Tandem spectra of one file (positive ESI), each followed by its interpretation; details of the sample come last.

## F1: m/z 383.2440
mz: 91.055, rel_int: 43, assignment: C7H7+ benzyl/tropylium; mz: 100.112, rel_int: 4, assignment: C6H14N+; mz: 108.081, rel_int: 21, assignment: C7H10N+ from *NCc1ccccc1; mz: 126.092, rel_int: 5, assignment: C7H12NO+; mz: 143.118, rel_int: 100, assignment: C7H15N2O+; mz: 250.191, rel_int: 15, assignment: C14H24N3O+ from *NCCCCCCNC(=O)NCc1ccccc1; mz: 276.170, rel_int: 36, assignment: C15H22N3O2+ from *C(=O)NCCCCCCNC(=O)NCc1ccccc1; mz: 305.054, rel_int: 5
Annotation: [M+H]+ of C22H30N4O2, probably 1-benzyl-3-[6-(benzylcarbamoylamino)hexyl]urea, O=C(NCCCCCCNC(=O)NCc1ccccc1)NCc1ccccc1. Likely class: Benzene and substituted derivatives. Estimated probability 0.74. Eluted at 341 s.
Candidates for C22H30N4O2 [M+H]+, with the chance of each: 1-benzyl-3-[6-(benzylcarbamoylamino)hexyl]urea, O=C(NCCCCCCNC(=O)NCc1ccccc1)NCc1ccccc1 (0.74) | other (0.26)

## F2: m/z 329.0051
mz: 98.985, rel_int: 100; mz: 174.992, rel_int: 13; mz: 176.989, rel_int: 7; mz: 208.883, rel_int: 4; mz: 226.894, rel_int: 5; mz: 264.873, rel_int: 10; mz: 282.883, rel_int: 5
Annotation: Reads as inorganic or metal-containing ion. Estimated probability 0.80. Eluted at 351 s.

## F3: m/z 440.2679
mz: 90.977, rel_int: 5; mz: 99.008, rel_int: 33, assignment: C4H3O3+; mz: 101.024, rel_int: 15, assignment: C4H5O3+; mz: 113.133, rel_int: 4, assignment: C8H17+; mz: 117.019, rel_int: 5, assignment: C4H5O4+; mz: 180.980, rel_int: 33, assignment: C4H5O6S+; mz: 198.991, rel_int: 100, assignment: C4H7O7S+; mz: 211.087, rel_int: 4; mz: 305.023, rel_int: 6; mz: 305.074, rel_int: 13; mz: 305.108, rel_int: 6
Annotation: [M+NH4]+ of C20H38O7S; probably Docusate, CCCCC(CC)COC(=O)CC(C(=O)OCC(CC)CCCC)S(=O)(=O)O or a near isomer. Likely class: Fatty Acyls. Estimated probability 0.89. Eluted at 375 s.
Candidates for C20H38O7S [M+NH4]+, with the chance of each: Docusate, CCCCC(CC)COC(=O)CC(C(=O)OCC(CC)CCCC)S(=O)(=O)O (0.32) | 1,4-di(octan-3-yloxy)-1,4-dioxobutane-2-sulfonic acid, CCCCCC(CC)OC(=O)CC(C(=O)OC(CC)CCCCC)S(=O)(=O)O (0.04) | 1,4-dioctoxy-1,4-dioxobutane-2-sulfonic acid, CCCCCCCCOC(=O)CC(C(=O)OCCCCCCCC)S(=O)(=O)O (0.03) | other (0.61)

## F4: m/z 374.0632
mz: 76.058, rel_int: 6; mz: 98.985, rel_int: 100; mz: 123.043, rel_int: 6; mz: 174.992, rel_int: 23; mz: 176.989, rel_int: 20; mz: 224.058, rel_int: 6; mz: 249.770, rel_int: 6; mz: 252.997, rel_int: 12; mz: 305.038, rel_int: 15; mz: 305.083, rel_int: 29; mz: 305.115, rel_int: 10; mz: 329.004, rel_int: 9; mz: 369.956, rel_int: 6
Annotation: Candidate ion formulas, none certain: C12H18NNaO9P+ (79% of fragment height). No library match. Eluted at 379 s.

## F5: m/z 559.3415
mz: 126.022, rel_int: 17, assignment: C2H8NO3S+; mz: 208.064, rel_int: 5, assignment: C7H14NO4S+; mz: 215.180, rel_int: 6, assignment: C16H23+; mz: 229.159, rel_int: 4, assignment: C16H21O+; mz: 321.257, rel_int: 7; mz: 339.267, rel_int: 16, assignment: C19H35N2O3+; mz: 464.283, rel_int: 100, assignment: C26H42NO4S+ (C2H9NO3 lost); mz: 524.303, rel_int: 5, assignment: C28H46NO6S+ (H2O + NH3 lost)
Annotation: [M+NH4]+ of C28H47NO7S; a weak lead is CC(=O)OC1CCC2(C)C(C1)CC(O)C1C2CCC2(C)C(C(C)CCC(=O)NCCS(=O)(=O)O)CCC12 or something close to it. Likely class: Steroids and steroid derivatives. Estimated probability 0.51. Eluted at 382 s.
Candidates for C28H47NO7S [M+NH4]+, with the chance of each: CC(=O)OC1CCC2(C)C(C1)CC(O)C1C2CCC2(C)C(C(C)CCC(=O)NCCS(=O)(=O)O)CCC12 (0.25) | CC(=O)OC1CCC2(C)C(CCC3C2CC(O)C2(C)C(C(C)CCC(=O)NCCS(=O)(=O)O)CCC32)C1 (in silico) (0.07) | other (0.68)

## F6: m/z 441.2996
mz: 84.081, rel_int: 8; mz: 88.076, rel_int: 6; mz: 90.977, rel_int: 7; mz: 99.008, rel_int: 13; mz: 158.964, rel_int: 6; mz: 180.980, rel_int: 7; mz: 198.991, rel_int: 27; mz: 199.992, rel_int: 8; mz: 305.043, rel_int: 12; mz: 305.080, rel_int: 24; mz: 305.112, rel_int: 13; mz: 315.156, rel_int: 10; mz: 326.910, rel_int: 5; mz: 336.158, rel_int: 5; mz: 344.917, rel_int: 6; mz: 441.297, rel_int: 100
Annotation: Low-mass fragments fit 88.076 C4H10NO+, 84.081 C5H10N+. Often a marker: 84.081 (lysine or pipecolate immonium); isomers are possible. Formula: undetermined. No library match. Eluted at 384 s.

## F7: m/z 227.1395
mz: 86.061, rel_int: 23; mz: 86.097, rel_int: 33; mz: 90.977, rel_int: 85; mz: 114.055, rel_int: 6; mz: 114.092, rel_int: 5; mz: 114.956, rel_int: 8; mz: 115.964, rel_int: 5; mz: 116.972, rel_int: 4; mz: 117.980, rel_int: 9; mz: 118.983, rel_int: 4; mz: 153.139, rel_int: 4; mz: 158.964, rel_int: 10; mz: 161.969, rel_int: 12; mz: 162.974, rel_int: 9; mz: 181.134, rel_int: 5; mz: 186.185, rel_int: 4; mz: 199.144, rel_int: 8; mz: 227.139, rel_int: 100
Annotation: Ion formula C11H19N2O3+; adduct and structure open. Eluted at 385 s.

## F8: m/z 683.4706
mz: 83.061, rel_int: 38, assignment: C4H7N2+; mz: 84.045, rel_int: 56, assignment: C4H6NO+; mz: 101.071, rel_int: 24, assignment: C4H9N2O+; mz: 129.066, rel_int: 16, assignment: C5H9N2O2+; mz: 130.050, rel_int: 17, assignment: C5H8NO3+; mz: 186.112, rel_int: 78, assignment: C9H16NO3+; mz: 203.139, rel_int: 34, assignment: C9H19N2O3+; mz: 211.119, rel_int: 7; mz: 240.097, rel_int: 17, assignment: C10H14N3O4+; mz: 242.248, rel_int: 48, assignment: C15H32NO+; mz: 296.159, rel_int: 16; mz: 297.144, rel_int: 58; mz: 305.045, rel_int: 9; mz: 305.079, rel_int: 11; mz: 313.187, rel_int: 100; mz: 314.171, rel_int: 78; mz: 331.198, rel_int: 30; mz: 353.279, rel_int: 22
Annotation: Best ion formula, uncertain: C34H63N6O8+. Estimated probability 0.61. Eluted at 387 s.

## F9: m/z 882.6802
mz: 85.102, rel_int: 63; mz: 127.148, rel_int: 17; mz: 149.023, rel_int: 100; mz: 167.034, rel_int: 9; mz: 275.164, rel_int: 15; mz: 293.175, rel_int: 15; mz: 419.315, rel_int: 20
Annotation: Low-mass fragments fit 127.148 C9H19+, 85.102 C6H13+. Formula: undetermined. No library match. Eluted at 390 s.

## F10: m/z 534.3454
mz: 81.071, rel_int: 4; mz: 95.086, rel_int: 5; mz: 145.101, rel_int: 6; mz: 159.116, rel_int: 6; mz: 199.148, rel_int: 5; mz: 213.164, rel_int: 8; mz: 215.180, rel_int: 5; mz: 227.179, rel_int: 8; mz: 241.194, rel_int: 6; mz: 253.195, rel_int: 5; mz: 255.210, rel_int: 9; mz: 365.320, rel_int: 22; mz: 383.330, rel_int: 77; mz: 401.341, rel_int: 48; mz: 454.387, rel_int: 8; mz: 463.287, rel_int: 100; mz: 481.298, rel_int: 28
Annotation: Likely formula C27H48O7S ([M+NH4]+, ion C27H52NO7S+). Eluted at 397 s.

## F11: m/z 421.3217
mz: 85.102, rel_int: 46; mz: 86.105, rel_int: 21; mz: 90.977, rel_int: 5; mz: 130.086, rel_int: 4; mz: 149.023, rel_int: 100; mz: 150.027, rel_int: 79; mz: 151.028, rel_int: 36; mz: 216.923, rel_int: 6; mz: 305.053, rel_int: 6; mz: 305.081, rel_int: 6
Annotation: Best ion formula, uncertain: C26H43O4+. The selected precursor is its M+2 isotope peak. Estimated probability 0.51. Eluted at 397 s.

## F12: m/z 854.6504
mz: 85.102, rel_int: 43, assignment: C6H13+; mz: 127.148, rel_int: 10, assignment: C9H19+; mz: 149.023, rel_int: 100, assignment: C8H5O3+; mz: 167.034, rel_int: 4, assignment: C8H7O4+; mz: 275.163, rel_int: 8, assignment: C17H23O3+; mz: 293.175, rel_int: 7, assignment: C17H25O4+; mz: 419.315, rel_int: 6, assignment: C26H43O4+
Annotation: Likely formula C26H42O4 ([2M+NH4]+, ion C52H88NO8+). Likely class: Benzene and substituted derivatives. Another ion of the same compound would help confirm this. Estimated probability 0.84. Eluted at 402 s.

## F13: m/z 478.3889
mz: 80.949, rel_int: 7; mz: 85.102, rel_int: 51, assignment: C6H13+; mz: 133.086, rel_int: 8; mz: 149.023, rel_int: 100, assignment: C8H5O3+; mz: 277.819, rel_int: 5; mz: 305.031, rel_int: 9; mz: 305.060, rel_int: 11; mz: 305.088, rel_int: 8
Annotation: Likely formula C29H48O4 ([M+NH4]+, ion C29H52NO4+). Likely class: Benzene and substituted derivatives. Estimated probability 0.72. Eluted at 402 s.

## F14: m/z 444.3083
mz: 83.086, rel_int: 20, assignment: C6H11+; mz: 98.985, rel_int: 9, assignment: H4O4P+; mz: 101.096, rel_int: 32, assignment: C6H13O+; mz: 125.000, rel_int: 5, assignment: C2H6O4P+; mz: 143.010, rel_int: 12, assignment: C2H8O5P+; mz: 199.073, rel_int: 100, assignment: C6H16O5P+; mz: 299.161, rel_int: 84, assignment: C12H28O6P+; mz: 309.278, rel_int: 15; mz: 399.250, rel_int: 56, assignment: C18H40O7P+ (C2H7N lost)
Annotation: Likely formula C20H43O7P ([M+NH4]+, ion C20H47NO7P+). Estimated probability 0.84. Eluted at 403 s.
Candidates for C20H43O7P [M+NH4]+, with the chance of each: CCCCCCOCCOP(=O)(OCCOCCCC)OCCOCCCC (in silico) (0.10) | other (0.90)

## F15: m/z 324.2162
mz: 114.962, rel_int: 4; mz: 115.076, rel_int: 5, assignment: C6H11O2+; mz: 131.071, rel_int: 4, assignment: C6H11O3+; mz: 149.023, rel_int: 100, assignment: C8H5O3+; mz: 205.086, rel_int: 10; mz: 224.880, rel_int: 4; mz: 259.727, rel_int: 4; mz: 304.973, rel_int: 5; mz: 305.007, rel_int: 10; mz: 305.038, rel_int: 11; mz: 305.066, rel_int: 6; mz: 307.266, rel_int: 5; mz: 315.923, rel_int: 4
Annotation: Ion formula C18H30NO4+; adduct and structure open. A better scan would help confirm this. Estimated probability 0.96. Eluted at 409 s.

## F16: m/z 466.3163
mz: 85.102, rel_int: 37, assignment: C6H13+; mz: 86.105, rel_int: 6; mz: 93.070, rel_int: 4, assignment: C7H9+; mz: 95.086, rel_int: 4, assignment: C7H11+; mz: 111.081, rel_int: 100, assignment: C7H11O+; mz: 121.101, rel_int: 7, assignment: C9H13+; mz: 125.097, rel_int: 17, assignment: C8H13O+; mz: 127.148, rel_int: 8, assignment: C9H19+; mz: 139.112, rel_int: 16, assignment: C9H15O+; mz: 149.023, rel_int: 88, assignment: C8H5O3+; mz: 150.027, rel_int: 15; mz: 151.029, rel_int: 8; mz: 293.173, rel_int: 5, assignment: C17H25O4+; mz: 304.988, rel_int: 4; mz: 305.018, rel_int: 7; mz: 305.048, rel_int: 6; mz: 403.248, rel_int: 15, assignment: C24H35O5+ (C2H9NO lost); mz: 421.348, rel_int: 9
Annotation: Best ion formula, uncertain: C26H44NO6+. Estimated probability 0.70. Eluted at 413 s.

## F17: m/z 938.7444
mz: 85.102, rel_int: 100, assignment: C6H13+; mz: 98.984, rel_int: 6; mz: 99.117, rel_int: 16, assignment: C7H15+; mz: 109.029, rel_int: 5, assignment: C6H5O2+; mz: 135.952, rel_int: 5; mz: 141.164, rel_int: 30, assignment: C10H21+; mz: 149.023, rel_int: 63, assignment: C8H5O3+; mz: 159.119, rel_int: 5, assignment: C12H15+; mz: 167.034, rel_int: 7, assignment: C8H7O4+; mz: 289.179, rel_int: 8, assignment: C18H25O3+; mz: 302.812, rel_int: 5; mz: 304.967, rel_int: 8; mz: 304.999, rel_int: 10; mz: 305.027, rel_int: 11; mz: 305.057, rel_int: 9; mz: 307.191, rel_int: 13, assignment: C18H27O4+; mz: 447.343, rel_int: 24, assignment: C28H47O4+; mz: 689.763, rel_int: 5
Annotation: Best ion formula, uncertain: C58H100NO8+. Another ion of the same compound would help confirm this. Estimated probability 0.73. Eluted at 414 s.

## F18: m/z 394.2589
mz: 76.897, rel_int: 12; mz: 80.948, rel_int: 22; mz: 85.065, rel_int: 100, assignment: C5H9O+; mz: 85.101, rel_int: 28, assignment: C6H13+; mz: 89.060, rel_int: 17; mz: 113.097, rel_int: 18, assignment: C7H13O+; mz: 149.023, rel_int: 57, assignment: C8H5O3+; mz: 195.123, rel_int: 20, assignment: C8H19O5+; mz: 284.936, rel_int: 14; mz: 323.256, rel_int: 16, assignment: C20H35O3+ (C2HNO2 lost); mz: 357.916, rel_int: 16
Annotation: Likely formula C22H32O5 ([M+NH4]+, ion C22H36NO5+). Estimated probability 0.85. Eluted at 414 s.
Candidates for C22H32O5 [M+NH4]+, with the chance of each: 1-O-nonyl 2-O-(oxolan-2-ylmethyl) benzene-1,2-dicarboxylate, CCCCCCCCCOC(=O)c1ccccc1C(=O)OCC1CCCO1 (0.31) | other (0.69)

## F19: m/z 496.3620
mz: 81.070, rel_int: 22, assignment: C6H9+; mz: 85.102, rel_int: 30, assignment: C6H13+; mz: 95.086, rel_int: 4, assignment: C7H11+; mz: 123.117, rel_int: 100, assignment: C9H15+; mz: 127.148, rel_int: 6, assignment: C9H19+; mz: 139.112, rel_int: 5, assignment: C9H15O+; mz: 141.127, rel_int: 21, assignment: C9H17O+; mz: 149.023, rel_int: 84, assignment: C8H5O3+; mz: 167.034, rel_int: 7, assignment: C8H7O4+; mz: 293.174, rel_int: 11, assignment: C17H25O4+
Annotation: Best ion formula, uncertain: C28H50NO6+. A better scan would help confirm this. Estimated probability 0.69. Eluted at 415 s.

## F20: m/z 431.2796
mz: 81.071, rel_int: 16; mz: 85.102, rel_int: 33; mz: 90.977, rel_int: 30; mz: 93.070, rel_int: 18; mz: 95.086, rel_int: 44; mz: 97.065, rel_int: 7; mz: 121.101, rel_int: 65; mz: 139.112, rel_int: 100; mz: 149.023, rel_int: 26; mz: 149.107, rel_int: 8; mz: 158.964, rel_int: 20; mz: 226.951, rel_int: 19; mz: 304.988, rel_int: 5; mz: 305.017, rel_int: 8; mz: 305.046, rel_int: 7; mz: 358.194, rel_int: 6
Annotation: Low-mass fragments fit 85.102 C6H13+, 81.071 C6H9+. Formula: undetermined. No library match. Eluted at 416 s.

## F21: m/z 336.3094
mz: 81.071, rel_int: 7, assignment: C6H9+; mz: 83.086, rel_int: 7, assignment: C6H11+; mz: 85.102, rel_int: 24, assignment: C6H13+; mz: 89.060, rel_int: 100; mz: 90.977, rel_int: 27; mz: 95.086, rel_int: 10, assignment: C7H11+; mz: 97.102, rel_int: 6, assignment: C7H13+; mz: 109.102, rel_int: 7, assignment: C8H13+; mz: 133.086, rel_int: 26; mz: 151.096, rel_int: 67, assignment: C6H15O4+; mz: 158.964, rel_int: 15; mz: 226.952, rel_int: 11; mz: 304.995, rel_int: 4; mz: 319.283, rel_int: 25, assignment: C18H39O4+ (NH3 lost)
Annotation: [M+NH4]+ of C18H38O4; probably Triethylene Glycol Monododecyl Ether, CCCCCCCCCCCCOCCOCCOCCO or a near isomer. Likely class: Organooxygen compounds. Estimated probability 0.71. Eluted at 420 s.
Candidates for C18H38O4 [M+NH4]+, with the chance of each: Triethylene Glycol Monododecyl Ether, CCCCCCCCCCCCOCCOCCOCCO (0.71) | other (0.29)

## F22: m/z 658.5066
mz: 85.102, rel_int: 4, assignment: C6H13+; mz: 87.045, rel_int: 11, assignment: C4H7O2+; mz: 89.060, rel_int: 100, assignment: C4H9O2+; mz: 133.086, rel_int: 84, assignment: C6H13O3+; mz: 177.112, rel_int: 22, assignment: C8H17O4+; mz: 284.008, rel_int: 4; mz: 304.968, rel_int: 4; mz: 304.998, rel_int: 7; mz: 305.027, rel_int: 8; mz: 305.056, rel_int: 7; mz: 459.278, rel_int: 20, assignment: C20H43O11+; mz: 658.508, rel_int: 5, assignment: C33H72NO11+ precursor
Annotation: Likely formula C33H68O11 ([M+NH4]+, ion C33H72NO11+). Likely class: Organooxygen compounds. Estimated probability 0.78. Eluted at 421 s.
Candidates for C33H68O11 [M+NH4]+, with the chance of each: C13-Alcohol-10-ethoxylate, CCCCCCCCCCCCCOCCOCCOCCOCCOCCOCCOCCOCCOCCOCCO (0.23) | CCCCCCCCCCCC(C)OCCOCCOCCOCCOCCOCCOCCOCCOCCOCCO (0.20) | CC(C)CCCCCCCCCCOCCOCCOCCOCCOCCOCCOCCOCCOCCOCCO (0.05) | other (0.52)

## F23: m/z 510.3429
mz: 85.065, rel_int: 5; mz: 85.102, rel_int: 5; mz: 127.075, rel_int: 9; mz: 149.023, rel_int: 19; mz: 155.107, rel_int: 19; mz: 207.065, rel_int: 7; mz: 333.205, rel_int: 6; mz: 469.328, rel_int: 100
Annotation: Best ion formula, uncertain: C28H48NO7+. Some main peaks are unassigned, so the spectrum may be mixed. Eluted at 424 s.

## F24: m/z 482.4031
mz: 85.065, rel_int: 16, assignment: C5H9O+; mz: 85.102, rel_int: 16, assignment: C6H13+; mz: 89.060, rel_int: 100; mz: 109.065, rel_int: 5, assignment: C7H9O+; mz: 111.081, rel_int: 6, assignment: C7H11O+; mz: 127.075, rel_int: 23, assignment: C7H11O2+; mz: 133.086, rel_int: 68; mz: 149.023, rel_int: 56; mz: 155.107, rel_int: 51, assignment: C9H15O2+; mz: 177.112, rel_int: 23; mz: 193.049, rel_int: 6; mz: 207.065, rel_int: 11; mz: 226.217, rel_int: 8, assignment: C14H28NO+; mz: 283.175, rel_int: 64, assignment: C12H27O7+; mz: 333.205, rel_int: 8; mz: 437.379, rel_int: 7; mz: 441.298, rel_int: 58; mz: 465.376, rel_int: 6, assignment: C25H53O7+ (NH3 lost)
Annotation: Likely formula C25H52O7 ([M+NH4]+, ion C25H56NO7+). Likely class: Organooxygen compounds. Estimated probability 0.88. Eluted at 425 s.
Candidates for C25H52O7 [M+NH4]+, with the chance of each: CCCCCCCCCCCCCOCCOCCOCCOCCOCCOCCO (0.22) | CCCCCCCCCCCC(C)OCCOCCOCCOCCOCCOCCO (in silico) (0.06) | other (0.72)

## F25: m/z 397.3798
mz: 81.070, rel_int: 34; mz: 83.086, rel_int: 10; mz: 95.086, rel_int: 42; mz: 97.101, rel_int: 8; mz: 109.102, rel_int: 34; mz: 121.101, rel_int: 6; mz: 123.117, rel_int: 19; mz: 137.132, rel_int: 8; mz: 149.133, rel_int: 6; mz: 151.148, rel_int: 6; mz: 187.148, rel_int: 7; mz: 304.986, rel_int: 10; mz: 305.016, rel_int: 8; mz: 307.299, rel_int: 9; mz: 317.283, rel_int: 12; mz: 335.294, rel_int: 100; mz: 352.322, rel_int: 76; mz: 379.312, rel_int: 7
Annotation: Mass differences fit C2H7N to 352.322. Low-mass fragments fit 97.101 C7H13+, 83.086 C6H11+. Formula: undetermined. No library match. Eluted at 425 s.

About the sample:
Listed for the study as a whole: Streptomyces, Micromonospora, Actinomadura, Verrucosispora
MS platform: Q Exactive
Study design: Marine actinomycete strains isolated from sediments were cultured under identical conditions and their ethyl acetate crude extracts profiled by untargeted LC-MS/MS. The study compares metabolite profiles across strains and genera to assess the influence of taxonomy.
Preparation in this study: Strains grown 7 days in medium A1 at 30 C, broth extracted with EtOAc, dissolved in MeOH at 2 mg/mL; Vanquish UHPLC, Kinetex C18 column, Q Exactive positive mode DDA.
Medium: medium A1
Material: bacterial culture crude extract
Method: Q Exactive, C18, positive mode
Time: 7 days
Strain: PTE-022
Extract: ethyl acetate
Title: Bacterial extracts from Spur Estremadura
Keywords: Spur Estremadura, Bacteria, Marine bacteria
